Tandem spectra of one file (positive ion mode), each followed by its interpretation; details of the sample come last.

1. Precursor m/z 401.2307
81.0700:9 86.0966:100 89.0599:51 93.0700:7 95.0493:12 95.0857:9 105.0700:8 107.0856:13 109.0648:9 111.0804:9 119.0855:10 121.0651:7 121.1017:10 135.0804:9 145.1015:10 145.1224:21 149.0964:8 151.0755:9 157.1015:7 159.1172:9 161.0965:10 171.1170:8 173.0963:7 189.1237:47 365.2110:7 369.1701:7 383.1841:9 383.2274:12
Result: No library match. Formula: undetermined. Small ions: 171.1170 C13H15+, 159.1172 C12H15+, 157.1015 C12H13+, 151.0755 C9H11O2+, 149.0964 C10H13O+, 145.1224 C8H17O2+, 145.1015 C11H13+, 135.0804 C9H11O+, 121.0651 C8H9O+, 119.0855 C9H11+, 111.0804 C7H11O+, 109.0648 C7H9O+, 107.0856 C8H11+, 105.0700 C8H9+, 95.0857 C7H11+, 95.0493 C6H7O+, 93.0700 C7H9+, 89.0599 C4H9O2+, 86.0966 C5H12N+, 81.0700 C6H9+. Possible markers: 89.0599 (polyethylene glycol unit), 86.0966 (leucine or isoleucine immonium). It comes off at 489 s.

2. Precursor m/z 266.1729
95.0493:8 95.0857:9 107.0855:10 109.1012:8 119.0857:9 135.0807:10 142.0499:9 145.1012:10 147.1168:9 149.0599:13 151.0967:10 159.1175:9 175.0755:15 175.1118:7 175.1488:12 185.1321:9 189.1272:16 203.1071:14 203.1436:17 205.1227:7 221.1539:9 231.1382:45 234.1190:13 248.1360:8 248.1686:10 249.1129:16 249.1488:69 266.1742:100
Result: Ion formula C13H25NNaO3+; adduct and structure open. Another ion of the same compound would help confirm this. It comes off at 492 s.

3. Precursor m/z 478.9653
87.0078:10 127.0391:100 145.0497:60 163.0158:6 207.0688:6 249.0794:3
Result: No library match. Formula: undetermined. Small ions: 145.0497 C6H9O4+, 127.0391 C6H7O3+, 87.0078 C3H3O3+. It comes off at 469 s.

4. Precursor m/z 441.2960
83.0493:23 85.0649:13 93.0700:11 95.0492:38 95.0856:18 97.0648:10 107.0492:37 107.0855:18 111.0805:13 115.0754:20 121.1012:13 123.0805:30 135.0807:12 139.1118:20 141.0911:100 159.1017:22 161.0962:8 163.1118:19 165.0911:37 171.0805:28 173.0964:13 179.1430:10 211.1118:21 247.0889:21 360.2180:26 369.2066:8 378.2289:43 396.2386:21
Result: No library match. Tentative formulas, best first: C23H41N2O6+ 0.72. If C23H41N2O6+: fragment formulas: 396.2386 C21H34NO6+, 378.2289 C21H32NO5+, 360.2180 C21H30NO4+, 211.1118 C15H15O+, 179.1430 C12H19O+, 173.0964 C12H13O+, 171.0805 C12H11O+, 165.0911 C10H13O2+, 163.1118 C11H15O+, 161.0962 C11H13O+, 159.1017 C8H15O3+, 141.0911 C8H13O2+, 139.1118 C9H15O+, 135.0807 C9H11O+, 123.0805 C8H11O+, 115.0754 C6H11O2+, 111.0805 C7H11O+, 107.0855 C8H11+, 107.0492 C7H7O+, 97.0648 C6H9O+, 95.0856 C7H11+, 95.0492 C6H7O+, 93.0700 C7H9+, 85.0649 C5H9O+, 83.0493 C5H7O+. Mass differences fit C2H7N to 396.2386. It comes off at 487 s.

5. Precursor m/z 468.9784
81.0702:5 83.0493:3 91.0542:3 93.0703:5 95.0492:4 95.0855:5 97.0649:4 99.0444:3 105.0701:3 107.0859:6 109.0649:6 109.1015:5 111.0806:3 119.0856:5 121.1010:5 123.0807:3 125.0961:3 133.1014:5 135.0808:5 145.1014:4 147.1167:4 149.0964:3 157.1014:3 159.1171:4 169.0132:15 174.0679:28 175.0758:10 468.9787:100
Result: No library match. Formula: undetermined. Small ions: 159.1171 C12H15+, 157.1014 C12H13+, 149.0964 C10H13O+, 147.1167 C11H15+, 145.1014 C11H13+, 135.0808 C9H11O+, 133.1014 C10H13+, 125.0961 C8H13O+, 123.0807 C8H11O+, 119.0856 C9H11+, 111.0806 C7H11O+, 109.1015 C8H13+, 109.0649 C7H9O+, 107.0859 C8H11+, 105.0701 C8H9+, 99.0444 C5H7O2+, 97.0649 C6H9O+, 95.0855 C7H11+, 95.0492 C6H7O+, 93.0703 C7H9+, 91.0542 C7H7+, 83.0493 C5H7O+, 81.0702 C6H9+. It comes off at 482 s.

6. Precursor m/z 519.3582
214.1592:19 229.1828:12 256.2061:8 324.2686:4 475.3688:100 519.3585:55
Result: C33H47N2O3+; most likely C33H46N2O3 as [M+H]+. No structure assigned. Confidence 0.73. It comes off at 493 s.
Peak formulas, by exact mass: m/z 519.3585 C33H47N2O3+ (precursor) | m/z 475.3688 C32H47N2O+ (CO2 lost) | m/z 324.2686 C23H34N+ | m/z 256.2061 C18H26N+ | m/z 229.1828 C16H23N+• | m/z 214.1592 C15H20N+

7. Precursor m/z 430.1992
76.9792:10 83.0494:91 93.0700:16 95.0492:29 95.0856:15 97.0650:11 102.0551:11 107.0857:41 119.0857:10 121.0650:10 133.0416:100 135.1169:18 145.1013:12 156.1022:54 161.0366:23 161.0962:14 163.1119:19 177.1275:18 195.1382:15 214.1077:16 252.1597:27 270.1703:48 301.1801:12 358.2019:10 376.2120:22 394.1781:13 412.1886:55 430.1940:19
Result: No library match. Tentative formulas, best first: C20H33NO7P+ 0.87. If right, neutral C20H32NO7P, [M+H]+. If C20H33NO7P+: peaks explained: 412.1886 C20H31NO6P+, 394.1781 C20H29NO5P+, 301.1801 C19H25O3+, 270.1703 C14H24NO4+, 252.1597 C14H22NO3+, 214.1077 C10H16NO4+, 195.1382 C12H19O2+, 177.1275 C12H17O+, 163.1119 C11H15O+, 161.0962 C11H13O+, 161.0366 C6H10O3P+, 156.1022 C8H14NO2+, 145.1013 C11H13+, 135.1169 C10H15+, 121.0650 C8H9O+, 119.0857 C9H11+, 107.0857 C8H11+, 102.0551 C4H8NO2+, 97.0650 C6H9O+, 95.0856 C7H11+, 95.0492 C6H7O+, 93.0700 C7H9+, 83.0494 C5H7O+. Mass differences fit H2O to 412.1886, 2 H2O to 394.1781. It comes off at 471 s.

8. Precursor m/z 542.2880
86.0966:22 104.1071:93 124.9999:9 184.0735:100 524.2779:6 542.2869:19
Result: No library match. Tentative formulas, best first: C27H45NO8P+ 0.87. If C27H45NO8P+: main product ions: 524.2779 C27H43NO7P+, 184.0735 C5H15NO4P+, 124.9999 C2H6O4P+, 104.1071 C5H14NO+, 86.0966 C5H12N+. It comes off at 478 s.

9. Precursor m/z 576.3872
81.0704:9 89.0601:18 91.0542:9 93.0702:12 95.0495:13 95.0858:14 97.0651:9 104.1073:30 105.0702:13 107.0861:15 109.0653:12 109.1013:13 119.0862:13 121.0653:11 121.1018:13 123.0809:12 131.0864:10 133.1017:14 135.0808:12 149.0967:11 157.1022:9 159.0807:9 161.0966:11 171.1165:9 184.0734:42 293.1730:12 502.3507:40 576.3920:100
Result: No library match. Formula: undetermined. Small ions: 171.1165 C13H15+, 135.0808 C9H11O+, 133.1017 C10H13+, 123.0809 C8H11O+, 121.0653 C8H9O+, 109.1013 C8H13+, 109.0653 C7H9O+, 105.0702 C8H9+, 104.1073 C5H14NO+, 97.0651 C6H9O+, 95.0858 C7H11+, 95.0495 C6H7O+, 93.0702 C7H9+, 91.0542 C7H7+, 89.0601 C4H9O2+, 81.0704 C6H9+. Possible markers: 104.1073 (choline), 91.0542 (benzyl or tropylium), 89.0601 (polyethylene glycol unit). It comes off at 476 s.

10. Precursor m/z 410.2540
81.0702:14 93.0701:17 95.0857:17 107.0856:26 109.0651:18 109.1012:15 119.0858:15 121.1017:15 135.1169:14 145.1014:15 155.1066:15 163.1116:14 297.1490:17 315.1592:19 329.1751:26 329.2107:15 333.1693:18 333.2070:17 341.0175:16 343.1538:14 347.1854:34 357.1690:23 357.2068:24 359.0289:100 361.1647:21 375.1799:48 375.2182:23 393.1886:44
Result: C22H36NO6+; most likely C22H32O6 as [M+NH4]+. No structure assigned. Confidence 0.94. It comes off at 478 s.
Peak formulas, by exact mass: m/z 357.2068 C22H29O4+ (2 H2O + NH3 lost) | m/z 347.1854 C20H27O5+ (C2H9NO lost) | m/z 333.2070 C20H29O4+ (C2H7NO2 lost) | m/z 333.1693 C19H25O5+ (C3H11NO lost) | m/z 329.2107 C21H29O3+ (CH7NO3 lost) | m/z 329.1751 C20H25O4+ (C2H11NO2 lost) | m/z 315.1592 C19H23O4+ (C3H13NO2 lost) | m/z 297.1490 C19H21O3+ | m/z 163.1116 C11H15O+ | m/z 155.1066 C9H15O2+ | m/z 145.1014 C11H13+ | m/z 135.1169 C10H15+ | m/z 119.0858 C9H11+ | m/z 109.1012 C8H13+ | m/z 109.0651 C7H9O+ | m/z 107.0856 C8H11+ | m/z 95.0857 C7H11+ | m/z 93.0701 C7H9+ | m/z 81.0702 C6H9+

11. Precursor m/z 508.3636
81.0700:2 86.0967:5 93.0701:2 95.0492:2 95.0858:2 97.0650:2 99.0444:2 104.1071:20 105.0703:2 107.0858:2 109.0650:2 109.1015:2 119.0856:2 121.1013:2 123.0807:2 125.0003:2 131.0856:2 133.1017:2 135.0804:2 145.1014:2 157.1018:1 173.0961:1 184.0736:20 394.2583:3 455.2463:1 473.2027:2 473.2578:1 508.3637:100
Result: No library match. Formula: undetermined. Small ions: 157.1018 C12H13+, 145.1014 C11H13+, 135.0804 C9H11O+, 133.1017 C10H13+, 131.0856 C10H11+, 123.0807 C8H11O+, 119.0856 C9H11+, 109.1015 C8H13+, 109.0650 C7H9O+, 107.0858 C8H11+, 105.0703 C8H9+, 104.1071 C5H14NO+, 99.0444 C5H7O2+, 97.0650 C6H9O+, 95.0858 C7H11+, 95.0492 C6H7O+, 93.0701 C7H9+, 86.0967 C5H12N+, 81.0700 C6H9+. Possible markers: 104.1071 (choline). It comes off at 481 s.

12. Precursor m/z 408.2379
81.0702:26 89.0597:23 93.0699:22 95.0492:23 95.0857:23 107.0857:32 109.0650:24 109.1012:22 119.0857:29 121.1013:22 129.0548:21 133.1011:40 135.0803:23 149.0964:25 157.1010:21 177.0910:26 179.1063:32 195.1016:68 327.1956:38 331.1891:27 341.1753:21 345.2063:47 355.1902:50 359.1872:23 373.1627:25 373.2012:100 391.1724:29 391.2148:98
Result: C22H34NO6+; most likely C22H30O6 as [M+NH4]+. No structure assigned. Confidence 0.87. It comes off at 499 s.
Peak formulas, by exact mass: m/z 373.2012 C22H29O5+ (H2O + NH3 lost) | m/z 355.1902 C22H27O4+ (2 H2O + NH3 lost) | m/z 345.2063 C21H29O4+ (CH5NO2 lost) | m/z 341.1753 C21H25O4+ (CH9NO2 lost) | m/z 327.1956 C21H27O3+ (CH7NO3 lost) | m/z 195.1016 C11H15O3+ | m/z 179.1063 C11H15O2+ | m/z 177.0910 C11H13O2+ | m/z 157.1010 C12H13+ | m/z 149.0964 C10H13O+ | m/z 135.0803 C9H11O+ | m/z 133.1011 C10H13+ | m/z 129.0548 C6H9O3+ | m/z 119.0857 C9H11+ | m/z 109.1012 C8H13+ | m/z 109.0650 C7H9O+ | m/z 107.0857 C8H11+ | m/z 95.0857 C7H11+ | m/z 95.0492 C6H7O+ | m/z 93.0699 C7H9+ | m/z 81.0702 C6H9+

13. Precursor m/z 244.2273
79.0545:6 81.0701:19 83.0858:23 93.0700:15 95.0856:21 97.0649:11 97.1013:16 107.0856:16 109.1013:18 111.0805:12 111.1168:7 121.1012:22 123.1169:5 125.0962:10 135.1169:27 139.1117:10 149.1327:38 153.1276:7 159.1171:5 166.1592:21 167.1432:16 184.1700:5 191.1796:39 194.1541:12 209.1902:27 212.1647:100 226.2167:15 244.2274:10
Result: Ion formula C14H30NO2+; adduct and structure open. Confidence 0.97. It comes off at 492 s.
Peak formulas, by exact mass: m/z 244.2274 C14H30NO2+ (precursor) | m/z 226.2167 C14H28NO+ (H2O lost) | m/z 209.1902 C14H25O+ (H2O + NH3 lost) | m/z 191.1796 C14H23+ (2 H2O + NH3 lost) | m/z 184.1700 C11H22NO+ (C3H8O lost) | m/z 167.1432 C11H19O+ (C3H11NO lost) | m/z 166.1592 C11H20N+ (C3H10O2 lost) | m/z 149.1327 C11H17+ (C3H13NO2 lost) | m/z 125.0962 C8H13O+ | m/z 123.1169 C9H15+ | m/z 111.1168 C8H15+ | m/z 111.0805 C7H11O+ | m/z 109.1013 C8H13+ | m/z 107.0856 C8H11+ | m/z 97.1013 C7H13+ | m/z 97.0649 C6H9O+ | m/z 95.0856 C7H11+ | m/z 93.0700 C7H9+ | m/z 83.0858 C6H11+ | m/z 81.0701 C6H9+ | m/z 79.0545 C6H7+

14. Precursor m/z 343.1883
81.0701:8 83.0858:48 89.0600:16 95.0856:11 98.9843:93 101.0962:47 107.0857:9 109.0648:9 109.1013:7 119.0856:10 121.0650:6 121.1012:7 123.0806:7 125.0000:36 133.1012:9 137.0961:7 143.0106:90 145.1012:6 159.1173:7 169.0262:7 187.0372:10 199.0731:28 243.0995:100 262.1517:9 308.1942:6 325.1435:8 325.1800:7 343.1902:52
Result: [M+H]+ of C14H31O7P; best candidate, uncertain: bis(2-butoxyethyl) 2-hydroxyethyl phosphate, CCCCOCCOP(=O)(OCCO)OCCOCCCC. Likely class: Organic phosphoric acids and derivatives. Confidence 0.60. It comes off at 484 s.
Ranked candidates for C14H31O7P [M+H]+: 0.60 bis(2-butoxyethyl) 2-hydroxyethyl phosphate, CCCCOCCOP(=O)(OCCO)OCCOCCCC | 0.05 CCCCOCCOCCOP(=O)(O)OCCOCCCC (in silico) | 0.35 none of these
Peak formulas, by exact mass: m/z 343.1902 C14H32O7P+ (precursor) | m/z 243.0995 C8H20O6P+ | m/z 199.0731 C6H16O5P+ | m/z 187.0372 C4H12O6P+ | m/z 169.0262 C4H10O5P+ | m/z 159.1173 C12H15+ | m/z 145.1012 C11H13+ | m/z 143.0106 C2H8O5P+ | m/z 137.0961 C9H13O+ | m/z 133.1012 C10H13+ | m/z 125.0000 C2H6O4P+ | m/z 123.0806 C8H11O+ | m/z 121.0650 C8H9O+ | m/z 119.0856 C9H11+ | m/z 109.1013 C8H13+ | m/z 109.0648 C7H9O+ | m/z 107.0857 C8H11+ | m/z 101.0962 C6H13O+ | m/z 98.9843 H4O4P+ | m/z 95.0856 C7H11+ | m/z 89.0600 C4H9O2+ | m/z 83.0858 C6H11+ | m/z 81.0701 C6H9+

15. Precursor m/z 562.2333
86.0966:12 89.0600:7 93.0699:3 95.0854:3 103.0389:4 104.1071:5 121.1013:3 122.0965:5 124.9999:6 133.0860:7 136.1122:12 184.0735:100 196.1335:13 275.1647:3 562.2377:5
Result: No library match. Formula: undetermined. Small ions: 136.1122 C9H14N+, 133.0860 C6H13O3+, 122.0965 C8H12N+, 104.1071 C5H14NO+, 89.0600 C4H9O2+, 86.0966 C5H12N+. It comes off at 470 s.

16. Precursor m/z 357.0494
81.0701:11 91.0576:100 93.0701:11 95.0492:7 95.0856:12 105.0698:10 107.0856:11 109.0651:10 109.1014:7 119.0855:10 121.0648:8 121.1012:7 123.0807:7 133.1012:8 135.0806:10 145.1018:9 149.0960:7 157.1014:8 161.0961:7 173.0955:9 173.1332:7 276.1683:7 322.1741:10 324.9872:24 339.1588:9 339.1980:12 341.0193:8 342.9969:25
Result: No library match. Tentative formulas, best first: C15H18ClN2O2S2+ 0.11. Small ions: 149.0960 C10H13O+, 135.0806 C9H11O+, 133.1012 C10H13+, 123.0807 C8H11O+, 121.0648 C8H9O+, 119.0855 C9H11+, 109.1014 C8H13+, 109.0651 C7H9O+, 107.0856 C8H11+, 105.0698 C8H9+, 95.0856 C7H11+, 95.0492 C6H7O+, 93.0701 C7H9+, 81.0701 C6H9+. It comes off at 472 s.

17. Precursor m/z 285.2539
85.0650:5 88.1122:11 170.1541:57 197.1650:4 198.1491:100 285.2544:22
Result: [M+H]+ of C16H32N2O2; best candidate, uncertain: N,N'-dipentylhexanediamide, CCCCCNC(=O)CCCCC(=O)NCCCCC. Likely class: Fatty Acyls. Confidence 0.58. It comes off at 482 s.
Ranked candidates for C16H32N2O2 [M+H]+: 0.58 N,N'-dipentylhexanediamide, CCCCCNC(=O)CCCCC(=O)NCCCCC | 0.06 N,N'-bis(3-methylbutyl)hexanediamide, CC(C)CCNC(=O)CCCCC(=O)NCCC(C)C | 0.36 none of these
Peak formulas, by exact mass: m/z 285.2544 C16H33N2O2+ (precursor) | m/z 198.1491 C11H20NO2+ (C5H13N lost) | m/z 197.1650 C11H21N2O+ (C5H12O lost) | m/z 170.1541 C10H20NO+ | m/z 88.1122 C5H14N+ | m/z 85.0650 C5H9O+

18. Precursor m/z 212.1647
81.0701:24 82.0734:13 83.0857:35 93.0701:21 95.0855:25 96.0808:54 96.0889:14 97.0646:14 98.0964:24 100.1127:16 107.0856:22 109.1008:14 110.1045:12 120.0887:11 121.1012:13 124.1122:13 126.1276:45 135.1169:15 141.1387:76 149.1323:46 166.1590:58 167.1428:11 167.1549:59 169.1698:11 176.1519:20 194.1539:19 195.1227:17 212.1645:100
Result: Ion formula C12H22NO2+; adduct and structure open. Confidence 0.99. It comes off at 492 s.
Peak formulas, by exact mass: m/z 212.1645 C12H22NO2+ (precursor) | m/z 194.1539 C12H20NO+ (H2O lost) | m/z 167.1428 C11H19O+ (CH3NO lost) | m/z 166.1590 C11H20N+ (CH2O2 lost) | m/z 149.1323 C11H17+ (CH5NO2 lost) | m/z 135.1169 C10H15+ (C2H7NO2 lost) | m/z 126.1276 C8H16N+ (C4H6O2 lost) | m/z 124.1122 C8H14N+ (C4H8O2 lost) | m/z 109.1008 C8H13+ | m/z 107.0856 C8H11+ | m/z 100.1127 C6H14N+ | m/z 98.0964 C6H12N+ | m/z 97.0646 C6H9O+ | m/z 96.0808 C6H10N+ | m/z 95.0855 C7H11+ | m/z 93.0701 C7H9+ | m/z 83.0857 C6H11+ | m/z 81.0701 C6H9+

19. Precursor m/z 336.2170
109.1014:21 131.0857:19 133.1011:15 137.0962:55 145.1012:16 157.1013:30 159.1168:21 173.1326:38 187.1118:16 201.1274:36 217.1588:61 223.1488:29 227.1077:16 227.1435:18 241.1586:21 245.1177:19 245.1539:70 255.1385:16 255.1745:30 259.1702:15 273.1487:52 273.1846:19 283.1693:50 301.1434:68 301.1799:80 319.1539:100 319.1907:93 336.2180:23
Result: C19H30NO4+; most likely C19H26O4 as [M+NH4]+. No structure assigned. Confidence 0.95. It comes off at 465 s.
Peak formulas, by exact mass: m/z 336.2180 C19H30NO4+ (precursor) | m/z 319.1907 C19H27O4+ (NH3 lost) | m/z 301.1799 C19H25O3+ (H2O + NH3 lost) | m/z 283.1693 C19H23O2+ (2 H2O + NH3 lost) | m/z 273.1846 C18H25O2+ (CH5NO2 lost) | m/z 273.1487 C17H21O3+ (C2H9NO lost) | m/z 259.1702 C17H23O2+ (C2H7NO2 lost) | m/z 255.1745 C18H23O+ (CH7NO3 lost) | m/z 255.1385 C17H19O2+ (C2H11NO2 lost) | m/z 245.1539 C16H21O2+ (C3H9NO2 lost) | m/z 241.1586 C17H21O+ (C2H9NO3 lost) | m/z 227.1435 C16H19O+ | m/z 223.1488 C17H19+ | m/z 217.1588 C15H21O+ | m/z 201.1274 C14H17O+ | m/z 187.1118 C13H15O+ | m/z 173.1326 C13H17+ | m/z 159.1168 C12H15+ | m/z 157.1013 C12H13+ | m/z 145.1012 C11H13+ | m/z 137.0962 C9H13O+ | m/z 133.1011 C10H13+ | m/z 131.0857 C10H11+ | m/z 109.1014 C8H13+

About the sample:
Source given for the study: Ocean Environmental Samples
Acquired on: Q Exactive
Method: Q Exactive
Dataset: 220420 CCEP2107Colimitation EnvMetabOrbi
